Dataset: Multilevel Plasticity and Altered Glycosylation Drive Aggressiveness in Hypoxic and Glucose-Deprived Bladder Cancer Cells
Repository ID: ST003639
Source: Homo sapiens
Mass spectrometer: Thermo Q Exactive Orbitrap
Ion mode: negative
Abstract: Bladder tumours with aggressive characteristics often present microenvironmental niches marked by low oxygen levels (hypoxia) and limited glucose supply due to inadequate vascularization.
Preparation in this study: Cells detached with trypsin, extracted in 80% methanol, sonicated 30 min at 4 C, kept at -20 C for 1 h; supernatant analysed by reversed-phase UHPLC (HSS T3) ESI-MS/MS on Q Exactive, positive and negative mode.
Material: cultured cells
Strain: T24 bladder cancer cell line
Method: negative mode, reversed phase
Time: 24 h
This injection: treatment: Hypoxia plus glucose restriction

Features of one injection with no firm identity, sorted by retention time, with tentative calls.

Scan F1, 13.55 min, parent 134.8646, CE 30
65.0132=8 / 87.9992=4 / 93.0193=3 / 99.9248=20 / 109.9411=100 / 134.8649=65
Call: Reads as inorganic or metal-containing ion. The spectrum may be mixed.

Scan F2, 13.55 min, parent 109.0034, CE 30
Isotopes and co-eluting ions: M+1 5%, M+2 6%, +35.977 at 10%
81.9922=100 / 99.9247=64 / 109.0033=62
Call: Reads as inorganic or metal-containing ion. A better scan would help confirm this.

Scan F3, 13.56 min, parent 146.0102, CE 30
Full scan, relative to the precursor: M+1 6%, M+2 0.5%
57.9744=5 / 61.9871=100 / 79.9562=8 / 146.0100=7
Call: Reads as inorganic or metal-containing ion.
